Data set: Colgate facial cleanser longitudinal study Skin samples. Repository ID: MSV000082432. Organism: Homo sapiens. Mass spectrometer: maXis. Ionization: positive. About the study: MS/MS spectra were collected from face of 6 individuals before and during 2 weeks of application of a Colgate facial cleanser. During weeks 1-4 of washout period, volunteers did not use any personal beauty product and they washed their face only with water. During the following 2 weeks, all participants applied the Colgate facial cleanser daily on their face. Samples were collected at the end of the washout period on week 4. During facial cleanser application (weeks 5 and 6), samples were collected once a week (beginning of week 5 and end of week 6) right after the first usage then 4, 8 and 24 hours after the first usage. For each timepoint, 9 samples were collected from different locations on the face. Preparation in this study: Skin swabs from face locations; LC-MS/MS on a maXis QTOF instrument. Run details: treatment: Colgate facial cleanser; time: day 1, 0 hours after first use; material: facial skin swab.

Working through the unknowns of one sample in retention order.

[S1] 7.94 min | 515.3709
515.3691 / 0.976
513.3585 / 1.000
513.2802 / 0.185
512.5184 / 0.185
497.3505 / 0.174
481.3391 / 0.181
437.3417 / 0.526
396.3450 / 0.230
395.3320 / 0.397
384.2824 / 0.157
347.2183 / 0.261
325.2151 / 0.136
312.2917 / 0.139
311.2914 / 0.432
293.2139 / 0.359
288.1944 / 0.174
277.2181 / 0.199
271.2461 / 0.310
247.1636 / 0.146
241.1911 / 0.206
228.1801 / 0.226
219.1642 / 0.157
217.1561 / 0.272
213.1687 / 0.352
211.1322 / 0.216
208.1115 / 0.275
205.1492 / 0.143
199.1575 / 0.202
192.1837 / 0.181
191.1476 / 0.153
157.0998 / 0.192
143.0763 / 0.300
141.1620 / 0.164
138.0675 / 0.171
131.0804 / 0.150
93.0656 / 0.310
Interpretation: Ion formula probably C32H51O5+. This scan alone may not settle the call.

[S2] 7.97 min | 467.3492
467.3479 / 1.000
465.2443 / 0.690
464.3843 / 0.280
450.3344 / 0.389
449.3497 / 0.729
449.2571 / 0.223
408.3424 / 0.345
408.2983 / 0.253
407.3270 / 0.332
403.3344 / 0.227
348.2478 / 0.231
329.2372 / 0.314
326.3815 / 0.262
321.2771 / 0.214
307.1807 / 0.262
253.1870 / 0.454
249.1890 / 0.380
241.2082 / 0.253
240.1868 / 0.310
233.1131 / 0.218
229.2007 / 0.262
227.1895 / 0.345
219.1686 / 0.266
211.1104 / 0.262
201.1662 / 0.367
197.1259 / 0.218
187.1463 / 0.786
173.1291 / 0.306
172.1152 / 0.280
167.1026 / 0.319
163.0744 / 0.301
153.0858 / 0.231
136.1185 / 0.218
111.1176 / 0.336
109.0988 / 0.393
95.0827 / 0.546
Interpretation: The ion is C31H47O3+. This scan alone may not settle the call. Much of the strong signal is not assigned to this ion.

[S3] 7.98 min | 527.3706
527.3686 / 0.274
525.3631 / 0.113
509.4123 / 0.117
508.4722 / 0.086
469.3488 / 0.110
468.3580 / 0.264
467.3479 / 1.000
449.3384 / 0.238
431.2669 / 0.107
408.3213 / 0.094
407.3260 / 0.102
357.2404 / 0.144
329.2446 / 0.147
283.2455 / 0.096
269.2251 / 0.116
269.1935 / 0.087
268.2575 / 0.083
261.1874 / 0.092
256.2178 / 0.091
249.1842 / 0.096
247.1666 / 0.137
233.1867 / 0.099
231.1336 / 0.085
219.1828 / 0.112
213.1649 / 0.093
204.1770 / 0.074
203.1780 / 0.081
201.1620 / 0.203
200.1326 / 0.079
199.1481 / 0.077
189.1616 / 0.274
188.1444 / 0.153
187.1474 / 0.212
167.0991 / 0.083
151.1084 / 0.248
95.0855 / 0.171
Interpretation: Ion formula probably C33H51O5+. Estimated probability 0.69.
Peak assignments: 95.0855 C7H11+; 187.1474 C14H19+; 199.1481 C15H19+; 201.1620 C15H21+; 203.1780 C15H23+; 213.1649 C16H21+; 249.1842 C16H25O2+; 269.2251 C20H29+; 329.2446 C22H33O2+; 357.2404 C23H33O3+; 449.3384 C31H45O2+; 467.3479 C31H47O3+

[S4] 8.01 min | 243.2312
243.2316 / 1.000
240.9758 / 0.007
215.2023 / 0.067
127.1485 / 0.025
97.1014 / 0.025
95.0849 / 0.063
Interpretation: Ion C15H31O2+, likely [M+H]+ of C15H30O2; structure open. Estimated probability 0.91.
Possible structures for C15H30O2 [M+H]+ (probability): Ethyl tridecanoate, CCCCCCCCCCCCC(=O)OCC (0.44); ethyl 3,5,7-trimethyldecanoate, CCCC(C)CC(C)CC(C)CC(=O)OCC (0.04); none of these (0.52)
Peak assignments: 95.0849 C7H11+; 97.1014 C7H13+; 127.1485 C9H19+; 243.2316 C15H31O2+ (precursor)

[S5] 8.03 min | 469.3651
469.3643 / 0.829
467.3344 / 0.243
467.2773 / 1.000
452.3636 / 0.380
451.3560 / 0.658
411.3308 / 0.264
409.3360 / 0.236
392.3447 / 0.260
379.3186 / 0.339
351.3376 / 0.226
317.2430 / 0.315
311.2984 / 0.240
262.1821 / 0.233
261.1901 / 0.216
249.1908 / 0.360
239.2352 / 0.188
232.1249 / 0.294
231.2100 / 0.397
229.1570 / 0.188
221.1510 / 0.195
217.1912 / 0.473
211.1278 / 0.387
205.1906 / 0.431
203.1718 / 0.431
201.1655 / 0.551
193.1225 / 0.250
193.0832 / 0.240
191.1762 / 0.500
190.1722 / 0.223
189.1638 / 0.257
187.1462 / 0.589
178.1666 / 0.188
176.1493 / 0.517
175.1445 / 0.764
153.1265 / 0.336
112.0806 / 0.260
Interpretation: The ion is C31H49O3+. This scan alone may not settle the call. Much of the strong signal is not assigned to this ion.

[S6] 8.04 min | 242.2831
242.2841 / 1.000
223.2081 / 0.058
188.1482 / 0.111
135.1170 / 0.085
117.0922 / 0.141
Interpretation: Ion formula probably C16H36N+.

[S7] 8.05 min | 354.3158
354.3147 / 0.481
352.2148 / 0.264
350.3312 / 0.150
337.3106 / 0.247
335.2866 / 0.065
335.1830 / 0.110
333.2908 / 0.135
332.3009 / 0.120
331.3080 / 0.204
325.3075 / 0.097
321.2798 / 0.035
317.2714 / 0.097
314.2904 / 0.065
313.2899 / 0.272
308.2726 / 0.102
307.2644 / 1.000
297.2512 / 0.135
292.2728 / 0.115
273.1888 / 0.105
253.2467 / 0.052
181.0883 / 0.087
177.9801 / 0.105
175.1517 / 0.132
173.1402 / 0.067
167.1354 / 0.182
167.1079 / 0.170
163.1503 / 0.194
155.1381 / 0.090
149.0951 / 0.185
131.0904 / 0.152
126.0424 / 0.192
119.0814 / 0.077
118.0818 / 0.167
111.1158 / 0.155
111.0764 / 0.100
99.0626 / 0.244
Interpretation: Neutral losses: C2H6O to 308.2726. Fragments with one fitting formula: 111.1158 C8H15+. No confident formula. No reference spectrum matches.

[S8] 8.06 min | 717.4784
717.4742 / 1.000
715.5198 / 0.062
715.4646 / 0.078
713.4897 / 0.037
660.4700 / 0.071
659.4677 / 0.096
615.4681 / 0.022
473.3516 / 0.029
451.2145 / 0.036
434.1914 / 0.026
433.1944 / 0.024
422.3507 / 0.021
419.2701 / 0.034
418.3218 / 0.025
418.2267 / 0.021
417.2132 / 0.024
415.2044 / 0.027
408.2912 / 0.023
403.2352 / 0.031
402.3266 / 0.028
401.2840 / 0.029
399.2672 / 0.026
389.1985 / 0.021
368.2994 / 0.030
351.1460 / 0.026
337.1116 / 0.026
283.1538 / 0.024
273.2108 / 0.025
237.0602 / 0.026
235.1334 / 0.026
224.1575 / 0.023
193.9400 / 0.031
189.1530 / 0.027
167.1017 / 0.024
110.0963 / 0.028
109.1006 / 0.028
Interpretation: Fragments with one fitting formula: 110.0963 C7H12N+, 109.1006 C8H13+. No confident formula. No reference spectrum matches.

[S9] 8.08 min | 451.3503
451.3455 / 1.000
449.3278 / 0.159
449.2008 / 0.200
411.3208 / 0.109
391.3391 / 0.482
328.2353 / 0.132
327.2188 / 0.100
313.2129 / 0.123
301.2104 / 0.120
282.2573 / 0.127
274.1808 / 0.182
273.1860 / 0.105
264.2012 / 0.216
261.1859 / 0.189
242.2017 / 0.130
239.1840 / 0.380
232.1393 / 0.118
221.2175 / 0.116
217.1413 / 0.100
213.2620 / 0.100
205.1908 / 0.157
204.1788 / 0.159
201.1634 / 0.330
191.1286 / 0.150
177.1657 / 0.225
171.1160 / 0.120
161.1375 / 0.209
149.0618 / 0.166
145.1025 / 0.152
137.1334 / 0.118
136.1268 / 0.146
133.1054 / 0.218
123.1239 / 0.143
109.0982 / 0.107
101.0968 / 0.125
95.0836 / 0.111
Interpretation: Fragments with one fitting formula: 137.1334 C10H17+, 101.0968 C6H13O+. No confident formula. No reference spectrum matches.

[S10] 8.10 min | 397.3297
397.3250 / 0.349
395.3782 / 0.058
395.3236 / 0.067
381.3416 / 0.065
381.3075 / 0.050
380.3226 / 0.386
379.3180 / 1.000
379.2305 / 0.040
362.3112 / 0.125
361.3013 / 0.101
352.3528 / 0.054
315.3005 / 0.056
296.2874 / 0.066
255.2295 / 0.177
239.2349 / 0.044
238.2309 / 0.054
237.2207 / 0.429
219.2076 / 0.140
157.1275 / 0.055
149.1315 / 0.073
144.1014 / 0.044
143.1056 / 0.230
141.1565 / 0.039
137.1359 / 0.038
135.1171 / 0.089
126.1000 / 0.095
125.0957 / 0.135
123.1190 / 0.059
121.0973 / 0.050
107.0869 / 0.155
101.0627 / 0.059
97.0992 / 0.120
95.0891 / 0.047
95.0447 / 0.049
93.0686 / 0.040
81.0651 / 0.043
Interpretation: Ion formula probably C24H45O4+. This scan alone may not settle the call. Estimated probability 0.90.
Peak assignments: 125.0957 C8H13O+; 135.1171 C10H15+; 143.1056 C8H15O2+; 149.1315 C11H17+; 237.2207 C16H29O+; 239.2349 C16H31O+; 255.2295 C16H31O2+; 379.3180 C24H43O3+

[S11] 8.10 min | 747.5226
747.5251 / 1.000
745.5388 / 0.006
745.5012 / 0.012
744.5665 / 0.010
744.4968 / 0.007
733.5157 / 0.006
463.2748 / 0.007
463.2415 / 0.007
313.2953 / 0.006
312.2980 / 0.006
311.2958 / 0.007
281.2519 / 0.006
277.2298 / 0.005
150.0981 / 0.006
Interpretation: Ion formula probably C38H76NaO12+. This scan alone may not settle the call.

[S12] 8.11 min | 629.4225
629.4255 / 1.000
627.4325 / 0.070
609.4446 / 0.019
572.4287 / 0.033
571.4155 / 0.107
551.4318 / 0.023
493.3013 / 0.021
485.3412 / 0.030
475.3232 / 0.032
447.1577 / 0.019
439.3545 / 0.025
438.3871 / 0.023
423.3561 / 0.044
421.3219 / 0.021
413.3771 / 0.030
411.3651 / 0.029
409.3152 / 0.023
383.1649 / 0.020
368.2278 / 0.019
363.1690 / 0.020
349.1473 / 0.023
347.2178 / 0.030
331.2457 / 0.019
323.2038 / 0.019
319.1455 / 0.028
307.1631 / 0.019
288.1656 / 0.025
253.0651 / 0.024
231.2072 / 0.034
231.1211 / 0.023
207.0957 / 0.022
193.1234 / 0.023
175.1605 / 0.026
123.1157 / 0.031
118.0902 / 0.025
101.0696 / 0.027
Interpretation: Ion formula probably C32H62NaO10+. The call may need more than this one scan.

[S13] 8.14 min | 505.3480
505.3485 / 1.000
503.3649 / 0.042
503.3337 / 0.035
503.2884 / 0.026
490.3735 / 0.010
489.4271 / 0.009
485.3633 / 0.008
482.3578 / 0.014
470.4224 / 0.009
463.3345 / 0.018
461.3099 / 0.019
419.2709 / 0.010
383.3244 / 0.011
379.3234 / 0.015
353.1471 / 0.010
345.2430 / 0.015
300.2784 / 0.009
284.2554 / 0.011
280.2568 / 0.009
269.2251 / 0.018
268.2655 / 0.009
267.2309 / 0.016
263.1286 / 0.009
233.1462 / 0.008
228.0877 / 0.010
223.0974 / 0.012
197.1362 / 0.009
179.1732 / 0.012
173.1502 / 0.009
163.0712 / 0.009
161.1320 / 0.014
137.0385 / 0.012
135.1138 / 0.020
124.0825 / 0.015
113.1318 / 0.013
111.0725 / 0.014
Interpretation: Ion formula probably C30H49O6+. This scan alone may not settle the call.

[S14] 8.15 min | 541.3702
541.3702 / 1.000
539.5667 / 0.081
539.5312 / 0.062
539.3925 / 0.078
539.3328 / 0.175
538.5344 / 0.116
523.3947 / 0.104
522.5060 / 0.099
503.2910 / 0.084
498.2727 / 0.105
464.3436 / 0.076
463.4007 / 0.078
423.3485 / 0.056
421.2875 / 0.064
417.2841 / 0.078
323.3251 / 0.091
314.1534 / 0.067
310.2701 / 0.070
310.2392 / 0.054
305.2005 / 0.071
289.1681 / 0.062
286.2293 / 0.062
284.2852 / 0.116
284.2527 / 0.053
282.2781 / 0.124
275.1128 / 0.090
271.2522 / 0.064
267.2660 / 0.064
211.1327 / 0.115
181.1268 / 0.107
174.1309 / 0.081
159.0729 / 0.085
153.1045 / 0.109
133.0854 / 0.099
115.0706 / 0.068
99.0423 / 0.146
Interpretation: Ion formula probably C28H54NaO8+. This scan alone may not settle the call.

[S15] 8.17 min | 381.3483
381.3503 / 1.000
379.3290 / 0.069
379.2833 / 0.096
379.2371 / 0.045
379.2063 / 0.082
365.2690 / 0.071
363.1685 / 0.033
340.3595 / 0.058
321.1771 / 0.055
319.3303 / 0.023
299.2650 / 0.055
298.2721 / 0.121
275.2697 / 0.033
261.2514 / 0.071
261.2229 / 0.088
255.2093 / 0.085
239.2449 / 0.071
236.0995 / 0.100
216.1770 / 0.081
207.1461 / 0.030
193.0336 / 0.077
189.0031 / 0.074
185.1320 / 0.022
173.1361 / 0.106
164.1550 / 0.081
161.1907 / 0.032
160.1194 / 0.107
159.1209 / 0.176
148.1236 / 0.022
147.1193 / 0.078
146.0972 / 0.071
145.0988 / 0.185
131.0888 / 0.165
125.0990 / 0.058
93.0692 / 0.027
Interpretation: Ion formula probably C28H45+. This scan alone may not settle the call.

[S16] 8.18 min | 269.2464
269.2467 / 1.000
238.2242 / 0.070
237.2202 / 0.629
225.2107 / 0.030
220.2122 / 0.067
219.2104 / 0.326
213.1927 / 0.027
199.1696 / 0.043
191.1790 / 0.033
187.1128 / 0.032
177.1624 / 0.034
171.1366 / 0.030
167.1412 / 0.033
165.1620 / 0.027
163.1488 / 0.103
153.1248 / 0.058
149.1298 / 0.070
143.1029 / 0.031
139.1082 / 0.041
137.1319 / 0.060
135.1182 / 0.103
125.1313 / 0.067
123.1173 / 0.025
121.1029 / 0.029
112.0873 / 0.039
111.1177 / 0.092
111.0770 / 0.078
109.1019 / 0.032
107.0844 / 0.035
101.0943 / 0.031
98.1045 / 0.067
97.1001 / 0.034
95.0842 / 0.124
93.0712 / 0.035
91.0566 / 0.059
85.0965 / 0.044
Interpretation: The ion is C17H33O2+. Class: Fatty Acyls. Estimated probability 1.00.
Peak assignments: 95.0842 C7H11+; 97.1001 C7H13+; 107.0844 C8H11+; 109.1019 C8H13+; 111.1177 C8H15+; 125.1313 C9H17+; 137.1319 C10H17+; 171.1366 C10H19O2+; 191.1790 C14H23+; 199.1696 C12H23O2+; 219.2104 C16H27+; 237.2202 C16H29O+; 269.2467 C17H33O2+ (precursor)
